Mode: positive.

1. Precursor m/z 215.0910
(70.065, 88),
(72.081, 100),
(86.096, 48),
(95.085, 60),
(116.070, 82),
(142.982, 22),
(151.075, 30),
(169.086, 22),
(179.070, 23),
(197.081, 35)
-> Precursor loses H2O to 197.081, 2 H2O to 179.070, CH2O2 to 169.086, CH2O2 + H2O to 151.075. Low-mass fragments fit 169.086 C9H13O3+, 151.075 C9H11O2+, 95.085 C7H11+, 72.081 C4H10N+, 70.065 C4H8N+. No confident formula. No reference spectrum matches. Retention time: 1.0 min.

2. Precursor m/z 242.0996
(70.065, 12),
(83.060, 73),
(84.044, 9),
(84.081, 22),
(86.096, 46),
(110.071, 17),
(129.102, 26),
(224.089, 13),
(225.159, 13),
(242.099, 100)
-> Ion formula C9H17NNaO5+; adduct and structure open. Retention time: 0.9 min.

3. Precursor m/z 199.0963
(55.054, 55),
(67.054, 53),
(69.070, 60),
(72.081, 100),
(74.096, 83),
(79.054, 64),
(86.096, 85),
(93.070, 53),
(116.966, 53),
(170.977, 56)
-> Precursor loses C5H8O4 to 67.054. Low-mass fragments fit 93.070 C7H9+, 79.054 C6H7+, 69.070 C5H9+, 67.054 C5H7+, 55.054 C4H7+. No confident formula. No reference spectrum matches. Retention time: 0.9 min.

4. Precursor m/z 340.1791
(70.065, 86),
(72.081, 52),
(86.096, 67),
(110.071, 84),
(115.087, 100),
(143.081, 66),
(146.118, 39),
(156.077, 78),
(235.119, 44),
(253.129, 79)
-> Low-mass fragments fit 156.077 C6H10N3O2+, 146.118 C7H16NO2+, 143.081 C6H11N2O2+, 115.087 C5H11N2O+, 110.071 C5H8N3+, 86.096 C5H12N+, 72.081 C4H10N+, 70.065 C4H8N+. No confident formula. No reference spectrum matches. Retention time: 1.1 min.

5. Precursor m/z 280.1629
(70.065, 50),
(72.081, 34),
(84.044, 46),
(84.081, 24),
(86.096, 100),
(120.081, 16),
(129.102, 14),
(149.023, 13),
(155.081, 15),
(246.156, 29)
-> Ion formula probably C14H22N3O3+. Estimated probability 0.79. Retention time: 1.1 min.
Fragment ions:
70.065 C4H8N+
72.081 C4H10N+
84.044 C4H6NO+
84.081 C5H10N+
86.096 C5H12N+
120.081 C8H10N+
129.102 C6H13N2O+
149.023 C8H5O3+
155.081 C7H11N2O2+

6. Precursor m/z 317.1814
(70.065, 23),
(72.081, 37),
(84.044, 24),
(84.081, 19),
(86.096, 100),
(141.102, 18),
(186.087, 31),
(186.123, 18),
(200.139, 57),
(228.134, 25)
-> Likely formula C13H24N4O5 ([M+H]+, ion C13H25N4O5+). This scan alone may not settle the call. Estimated probability 0.93. Retention time: 0.8 min.
Fragment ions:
70.065 C4H8N+
72.081 C4H10N+
84.044 C4H6NO+
84.081 C5H10N+
86.096 C5H12N+
141.102 C7H13N2O+
186.087 C7H12N3O3+
186.123 C8H16N3O2+
200.139 C9H18N3O2+
228.134 C10H18N3O3+ (loss of C3H7NO2)
Candidates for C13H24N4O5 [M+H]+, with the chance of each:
Gly-Leu-Gln, CC(C)CC(NC(=O)CN)C(=O)NC(CCC(N)=O)C(=O)O, p=0.15
Gly-Ile-Gln, CCC(C)C(NC(=O)CN)C(=O)NC(CCC(N)=O)C(=O)O, p=0.11
not listed, p=0.74

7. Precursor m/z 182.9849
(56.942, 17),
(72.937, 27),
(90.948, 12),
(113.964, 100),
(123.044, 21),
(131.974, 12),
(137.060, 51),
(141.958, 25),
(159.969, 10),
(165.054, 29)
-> Reads as inorganic or metal-containing ion. Estimated probability 0.80. Retention time: 1.0 min.

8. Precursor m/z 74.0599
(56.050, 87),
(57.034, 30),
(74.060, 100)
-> Tentatively Aminoacetone, CC(=O)CN (C3H7NO, [M+H]+). Estimated probability 0.52. Retention time: 1.0 min.
Fragment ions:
56.050 C3H6N+ (loss of H2O)
57.034 C3H5O+ (loss of NH3)
74.060 C3H8NO+ precursor
Candidates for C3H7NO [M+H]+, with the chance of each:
Aminoacetone, CC(=O)CN, p=0.52
not listed, p=0.48

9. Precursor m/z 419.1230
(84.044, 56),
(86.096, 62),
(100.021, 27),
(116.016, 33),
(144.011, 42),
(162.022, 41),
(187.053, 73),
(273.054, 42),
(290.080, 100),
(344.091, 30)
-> Likely formula C15H22N4O8S ([M+H]+, ion C15H23N4O8S+). Likely class: Carboxylic acids and derivatives. Estimated probability 0.87. Retention time: 0.8 min.
Fragment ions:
84.044 C4H6NO+
86.096 C5H12N+
100.021 C4H6NS+
116.016 C4H6NOS+
144.011 C5H6NO2S+
162.022 C5H8NO3S+
273.054 C10H13N2O5S+
290.080 C10H16N3O5S+
344.091 C13H18N3O6S+ (loss of C2H5NO2)

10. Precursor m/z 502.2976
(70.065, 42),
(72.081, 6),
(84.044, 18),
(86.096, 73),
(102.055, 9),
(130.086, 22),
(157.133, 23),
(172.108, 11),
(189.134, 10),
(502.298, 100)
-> Ion formula probably C21H40N7O7+. Another ion of the same compound would help confirm this. Estimated probability 0.88. Retention time: 1.0 min.
Fragment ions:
70.065 C4H8N+
72.081 C4H10N+
84.044 C4H6NO+
86.096 C5H12N+
102.055 C4H8NO2+
130.086 C6H12NO2+
157.133 C8H17N2O+
172.108 C7H14N3O2+
189.134 C7H17N4O2+
502.298 C21H40N7O7+ precursor

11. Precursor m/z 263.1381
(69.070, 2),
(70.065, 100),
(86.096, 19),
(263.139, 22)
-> Ion formula probably C14H19N2O3+. Estimated probability 0.80. Retention time: 1.2 min.
Fragment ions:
70.065 C4H8N+
86.096 C5H12N+
263.139 C14H19N2O3+ precursor

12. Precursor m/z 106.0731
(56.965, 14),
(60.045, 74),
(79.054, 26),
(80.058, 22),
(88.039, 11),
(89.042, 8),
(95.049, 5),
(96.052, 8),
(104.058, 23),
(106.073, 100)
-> Ion formula C8H9+; adduct and structure open. What was isolated is the M+1 isotope of that ion. Retention time: 0.8 min.

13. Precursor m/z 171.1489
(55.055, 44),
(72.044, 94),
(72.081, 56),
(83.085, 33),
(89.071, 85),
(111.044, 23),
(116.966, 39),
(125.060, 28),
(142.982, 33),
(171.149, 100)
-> Ion formula probably C9H19N2O+. May be an in-source fragment. Estimated probability 0.88. Retention time: 1.0 min.
Fragment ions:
55.055 C4H7+
72.044 C3H6NO+ (loss of C6H13N)
72.081 C4H10N+ (loss of C5H9NO)
83.085 C6H11+ (loss of C3H8N2O)
89.071 C3H9N2O+ (loss of C6H10)
171.149 C9H19N2O+ precursor

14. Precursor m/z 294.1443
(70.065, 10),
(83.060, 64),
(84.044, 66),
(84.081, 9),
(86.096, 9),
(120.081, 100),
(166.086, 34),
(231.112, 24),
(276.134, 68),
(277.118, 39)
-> [M+H]+ of C14H19N3O4; a weak lead is Gln-Phe, NC(=O)CCC(N)C(=O)NC(Cc1ccccc1)C(=O)O or something close to it. Estimated probability 0.70. Retention time: 1.0 min.
Fragment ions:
70.065 C4H8N+
83.060 C4H7N2+
84.044 C4H6NO+
84.081 C5H10N+
86.096 C5H12N+
120.081 C8H10N+
166.086 C9H12NO2+
231.112 C13H15N2O2+ (loss of CH5NO2)
276.134 C14H18N3O3+ (loss of H2O)
277.118 C14H17N2O4+ (loss of NH3)
Candidates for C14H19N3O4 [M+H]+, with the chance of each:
Gln-Phe, NC(=O)CCC(N)C(=O)NC(Cc1ccccc1)C(=O)O, p=0.70
not listed, p=0.30

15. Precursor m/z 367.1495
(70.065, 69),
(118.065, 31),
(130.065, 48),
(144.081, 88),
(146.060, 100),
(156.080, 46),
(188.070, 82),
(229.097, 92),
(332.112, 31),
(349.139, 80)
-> Tentatively 1-beta-D-Glucopyranosyl-L-tryptophan, NC(Cc1cn(C2OC(CO)C(O)C(O)C2O)c2ccccc12)C(=O)O (C17H22N2O7, [M+H]+). Estimated probability 0.67. Retention time: 0.9 min.
Fragment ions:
70.065 C4H8N+
118.065 C8H8N+
130.065 C9H8N+
144.081 C10H10N+
146.060 C9H8NO+
156.080 C11H10N+
188.070 C11H10NO2+
229.097 C13H13N2O2+
332.112 C17H18NO6+ (loss of H2O + NH3)
349.139 C17H21N2O6+ (loss of H2O)
Candidates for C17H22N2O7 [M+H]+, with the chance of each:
1-beta-D-Glucopyranosyl-L-tryptophan, NC(Cc1cn(C2OC(CO)C(O)C(O)C2O)c2ccccc12)C(=O)O, p=0.67
Tryptophan 2-C-mannoside, NC(Cc1c(C2OC(CO)C(O)C(O)C2O)[nH]c2ccccc12)C(=O)O, p=0.09
not listed, p=0.24

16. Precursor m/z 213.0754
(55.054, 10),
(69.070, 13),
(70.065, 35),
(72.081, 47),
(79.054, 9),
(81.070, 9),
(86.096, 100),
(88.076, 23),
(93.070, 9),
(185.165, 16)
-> Low-mass fragments fit 93.070 C7H9+, 81.070 C6H9+, 79.054 C6H7+, 70.065 C4H8N+, 69.070 C5H9+, 55.054 C4H7+. No confident formula. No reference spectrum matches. Retention time: 1.1 min.

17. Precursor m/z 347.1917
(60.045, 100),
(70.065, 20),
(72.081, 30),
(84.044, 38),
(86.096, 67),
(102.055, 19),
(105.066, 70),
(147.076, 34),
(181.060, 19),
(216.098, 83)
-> [M+H]+ of C14H26N4O6; a weak lead is Ser-Gln-Ile, CCC(C)C(NC(=O)C(CCC(N)=O)NC(=O)C(N)CO)C(=O)O or something close to it. Estimated probability 0.52. Retention time: 0.9 min.
Fragment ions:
60.045 C2H6NO+
70.065 C4H8N+
72.081 C4H10N+
84.044 C4H6NO+
86.096 C5H12N+
102.055 C4H8NO2+
105.066 C3H9N2O2+
147.076 C5H11N2O3+
181.060 C8H9N2O3+
216.098 C8H14N3O4+
Candidates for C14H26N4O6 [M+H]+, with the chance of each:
Ser-Gln-Ile, CCC(C)C(NC(=O)C(CCC(N)=O)NC(=O)C(N)CO)C(=O)O, p=0.13
Ser-Gln-Leu, CC(C)CC(NC(=O)C(CCC(N)=O)NC(=O)C(N)CO)C(=O)O, p=0.10
not listed, p=0.77

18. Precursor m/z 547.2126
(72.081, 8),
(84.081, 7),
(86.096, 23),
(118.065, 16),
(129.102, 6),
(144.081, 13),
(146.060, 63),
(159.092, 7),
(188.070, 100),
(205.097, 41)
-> Ion formula probably C22H32N6NaO9+. Another ion of the same compound would help confirm this. Estimated probability 0.74. Retention time: 0.8 min.
Fragment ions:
72.081 C4H10N+
84.081 C5H10N+
86.096 C5H12N+
118.065 C8H8N+
129.102 C6H13N2O+
144.081 C10H10N+
146.060 C9H8NO+
159.092 C10H11N2+
188.070 C11H10NO2+
205.097 C11H13N2O2+

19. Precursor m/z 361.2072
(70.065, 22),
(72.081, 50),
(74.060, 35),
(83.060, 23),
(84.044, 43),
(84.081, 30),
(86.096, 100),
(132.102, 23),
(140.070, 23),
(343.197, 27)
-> [M+H]+ of C15H28N4O6; a weak lead is Gln-Thr-Leu, CC(C)CC(NC(=O)C(NC(=O)C(N)CCC(N)=O)C(C)O)C(=O)O or something close to it. Estimated probability 0.51. Retention time: 0.9 min.
Fragment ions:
70.065 C4H8N+
72.081 C4H10N+
74.060 C3H8NO+
83.060 C4H7N2+
84.044 C4H6NO+
84.081 C5H10N+
86.096 C5H12N+
132.102 C6H14NO2+
140.070 C7H10NO2+
343.197 C15H27N4O5+ (loss of H2O)
Candidates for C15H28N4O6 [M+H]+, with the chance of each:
Gln-Thr-Leu, CC(C)CC(NC(=O)C(NC(=O)C(N)CCC(N)=O)C(C)O)C(=O)O, p=0.30
Gln-Thr-Ile, CCC(C)C(NC(=O)C(NC(=O)C(N)CCC(N)=O)C(C)O)C(=O)O, p=0.11
not listed, p=0.59

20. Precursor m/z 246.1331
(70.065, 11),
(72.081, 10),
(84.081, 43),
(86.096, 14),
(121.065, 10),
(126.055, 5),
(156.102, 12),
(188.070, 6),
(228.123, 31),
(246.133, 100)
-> Ion formula C11H20NO5+; adduct and structure open. This scan alone may not settle the call. Estimated probability 0.97. Retention time: 1.0 min.
Fragment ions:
70.065 C4H8N+
72.081 C4H10N+
84.081 C5H10N+
86.096 C5H12N+
121.065 C8H9O+
126.055 C6H8NO2+
156.102 C8H14NO2+ (loss of C3H6O3)
228.123 C11H18NO4+ (loss of H2O)
246.133 C11H20NO5+ precursor

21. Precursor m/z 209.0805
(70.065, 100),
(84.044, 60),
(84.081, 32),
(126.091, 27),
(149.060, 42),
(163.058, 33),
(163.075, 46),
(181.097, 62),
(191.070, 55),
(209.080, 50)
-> Precursor loses H2O to 191.070, CH2O2 to 163.075, C2H4O2 to 149.060. Low-mass fragments fit 84.044 C4H6NO+, 70.065 C4H8N+. No confident formula. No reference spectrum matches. Retention time: 1.1 min.

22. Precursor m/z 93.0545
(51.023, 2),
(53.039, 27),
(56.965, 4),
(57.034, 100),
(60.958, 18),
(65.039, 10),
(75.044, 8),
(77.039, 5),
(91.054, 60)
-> Likely formula C3H8O3 ([M+H]+, ion C3H9O3+). Retention time: 0.7 min.

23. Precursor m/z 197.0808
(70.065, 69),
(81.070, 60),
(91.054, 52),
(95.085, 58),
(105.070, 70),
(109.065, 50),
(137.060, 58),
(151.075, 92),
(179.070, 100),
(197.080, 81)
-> Precursor loses H2O to 179.070, CH2O2 to 151.075, C2H4O2 to 137.060. Low-mass fragments fit 151.075 C9H11O2+, 137.060 C8H9O2+, 109.065 C7H9O+, 105.070 C8H9+, 95.085 C7H11+, 91.054 C7H7+, 81.070 C6H9+. No confident formula. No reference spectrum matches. Retention time: 1.1 min.

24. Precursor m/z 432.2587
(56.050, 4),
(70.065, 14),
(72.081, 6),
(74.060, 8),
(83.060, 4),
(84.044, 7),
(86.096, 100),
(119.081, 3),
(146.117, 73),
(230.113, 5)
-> Low-mass fragments fit 146.117 C7H16NO2+, 86.096 C5H12N+, 84.044 C4H6NO+, 74.060 C3H8NO+, 72.081 C4H10N+, 70.065 C4H8N+. No confident formula. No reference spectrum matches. Retention time: 0.9 min.

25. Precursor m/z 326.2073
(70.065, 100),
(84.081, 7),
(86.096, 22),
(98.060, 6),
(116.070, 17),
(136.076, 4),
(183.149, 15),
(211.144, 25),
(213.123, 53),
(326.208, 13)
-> [M+H]+ of C16H27N3O4; a weak lead is Ile-Pro-Pro, CCC(C)C(N)C(=O)N1CCCC1C(=O)N1CCCC1C(=O)O or something close to it. Estimated probability 0.57. Retention time: 0.9 min.
Fragment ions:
70.065 C4H8N+
84.081 C5H10N+
86.096 C5H12N+
98.060 C5H8NO+
116.070 C5H10NO2+
183.149 C10H19N2O+
211.144 C11H19N2O2+
213.123 C10H17N2O3+
326.208 C16H28N3O4+ precursor
Candidates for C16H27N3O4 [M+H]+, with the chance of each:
Ile-Pro-Pro, CCC(C)C(N)C(=O)N1CCCC1C(=O)N1CCCC1C(=O)O, p=0.57
Leu-Pro-Pro, CC(C)CC(N)C(=O)N1CCCC1C(=O)N1CCCC1C(=O)O, p=0.13
not listed, p=0.30

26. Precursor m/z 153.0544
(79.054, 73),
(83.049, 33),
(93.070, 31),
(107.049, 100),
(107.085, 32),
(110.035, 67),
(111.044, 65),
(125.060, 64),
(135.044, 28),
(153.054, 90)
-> Likely formula C8H8O3 ([M+H]+, ion C8H9O3+). Estimated probability 0.89. Retention time: 1.0 min.
Fragment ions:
79.054 C6H7+ (loss of C2H2O3)
83.049 C5H7O+ (loss of C3H2O2)
107.049 C7H7O+ (loss of CH2O2)
111.044 C6H7O2+ (loss of C2H2O)
125.060 C7H9O2+ (loss of CO)
135.044 C8H7O2+ (loss of H2O)
153.054 C8H9O3+ precursor
Candidates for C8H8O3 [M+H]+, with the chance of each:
6,8a-dihydro-4aH-pyrano[3,2-b]pyran-2-one, O=C1C=CC2OCC=CC2O1, p=0.06
CC1OC1C=C1C=CC(=O)O1 (in silico), p=0.06
5-[(E)-4-hydroxybut-2-enylidene]furan-2-one, O=C1C=CC(=CC=CCO)O1, p=0.03
not listed, p=0.85

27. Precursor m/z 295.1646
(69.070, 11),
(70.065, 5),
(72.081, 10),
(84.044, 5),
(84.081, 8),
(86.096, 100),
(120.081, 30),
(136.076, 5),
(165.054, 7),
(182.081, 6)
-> [M+H]+ of C15H22N2O4; a weak lead is H-Leu-Tyr-OH, CC(C)CC(N)C(=O)NC(Cc1ccc(O)cc1)C(=O)O or something close to it. Estimated probability 0.53. Retention time: 0.7 min.
Fragment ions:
69.070 C5H9+
70.065 C4H8N+
72.081 C4H10N+
84.044 C4H6NO+
84.081 C5H10N+
86.096 C5H12N+
120.081 C8H10N+
136.076 C8H10NO+
165.054 C9H9O3+
182.081 C9H12NO3+
Candidates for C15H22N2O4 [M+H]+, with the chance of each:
H-Leu-Tyr-OH, CC(C)CC(N)C(=O)NC(Cc1ccc(O)cc1)C(=O)O, p=0.53
Ile-Tyr, CCC(C)C(N)C(=O)NC(Cc1ccc(O)cc1)C(=O)O, p=0.11
not listed, p=0.36

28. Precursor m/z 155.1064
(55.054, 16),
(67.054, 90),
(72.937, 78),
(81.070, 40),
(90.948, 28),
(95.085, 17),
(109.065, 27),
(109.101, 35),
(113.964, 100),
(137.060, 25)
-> Precursor loses CH2O2 to 109.101, C2H6O to 109.065, C2H4O2 to 95.085. Low-mass fragments fit 109.101 C8H13+, 109.065 C7H9O+, 95.085 C7H11+, 81.070 C6H9+, 67.054 C5H7+, 55.054 C4H7+. No confident formula. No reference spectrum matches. Retention time: 1.0 min.

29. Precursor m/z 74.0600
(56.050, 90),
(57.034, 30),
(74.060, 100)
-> Ion formula C3H8NO+; adduct and structure open. May be an in-source fragment. Estimated probability 1.00. Retention time: 0.9 min.
Fragment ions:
56.050 C3H6N+ (loss of H2O)
57.034 C3H5O+ (loss of NH3)
74.060 C3H8NO+ precursor

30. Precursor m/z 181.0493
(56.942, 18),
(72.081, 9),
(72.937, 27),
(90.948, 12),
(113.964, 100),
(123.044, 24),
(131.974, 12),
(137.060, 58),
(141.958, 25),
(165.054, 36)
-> Ion formula C9H9O4+; adduct and structure open. This scan alone may not settle the call. Some main peaks are unassigned, so the spectrum may be mixed. Retention time: 1.0 min.

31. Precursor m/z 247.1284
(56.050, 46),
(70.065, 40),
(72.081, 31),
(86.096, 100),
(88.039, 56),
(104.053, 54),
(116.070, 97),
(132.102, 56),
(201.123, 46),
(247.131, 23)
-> [M+H]+ of C10H18N2O5; a weak lead is Asp-Ile, CCC(C)C(NC(=O)C(N)CC(=O)O)C(=O)O or something close to it. Likely class: Carboxylic acids and derivatives. Estimated probability 0.63. Retention time: 0.8 min.
Fragment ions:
56.050 C3H6N+
70.065 C4H8N+
72.081 C4H10N+
86.096 C5H12N+
88.039 C3H6NO2+
116.070 C5H10NO2+
132.102 C6H14NO2+
201.123 C9H17N2O3+ (loss of CH2O2)
247.131 C10H19N2O5+ precursor
Candidates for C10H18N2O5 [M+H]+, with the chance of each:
Asp-Ile, CCC(C)C(NC(=O)C(N)CC(=O)O)C(=O)O, p=0.63
aspartylleucine, CC(C)CC(NC(=O)C(N)CC(=O)O)C(=O)O, p=0.11
not listed, p=0.26

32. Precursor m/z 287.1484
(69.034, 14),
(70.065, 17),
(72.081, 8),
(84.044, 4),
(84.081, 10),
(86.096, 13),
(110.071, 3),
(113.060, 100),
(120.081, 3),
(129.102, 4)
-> Low-mass fragments fit 113.060 C6H9O2+, 86.096 C5H12N+, 84.081 C5H10N+, 72.081 C4H10N+, 70.065 C4H8N+, 69.034 C4H5O+. No confident formula. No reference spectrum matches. Retention time: 0.9 min.

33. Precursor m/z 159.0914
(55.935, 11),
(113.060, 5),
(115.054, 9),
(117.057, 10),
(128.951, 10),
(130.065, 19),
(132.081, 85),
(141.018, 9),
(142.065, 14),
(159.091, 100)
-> Ion formula C10H11N2+; adduct and structure open. This scan alone may not settle the call. Estimated probability 0.98. Retention time: 1.0 min.
Fragment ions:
115.054 C9H7+ (loss of CH4N2)
117.057 C8H7N+•
130.065 C9H8N+ (loss of CH3N)
132.081 C9H10N+ (loss of HCN)
142.065 C10H8N+ (loss of NH3)
159.091 C10H11N2+ precursor
Candidates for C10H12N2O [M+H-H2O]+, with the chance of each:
2-amino-1-(1H-indol-3-yl)ethanol, NCC(O)c1c[nH]c2ccccc12, p=0.10
not listed, p=0.90

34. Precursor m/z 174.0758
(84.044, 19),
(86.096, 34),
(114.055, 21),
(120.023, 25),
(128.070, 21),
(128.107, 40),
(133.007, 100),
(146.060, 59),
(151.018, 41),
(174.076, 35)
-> Ion formula probably C7H12NO4+. Retention time: 0.9 min.

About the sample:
Species: Mus musculus
Acquired on: Q Exactive
Material: stomach tissue
Method: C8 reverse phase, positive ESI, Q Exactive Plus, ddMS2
Title: Mice GIMap Stomach Positive
MassIVE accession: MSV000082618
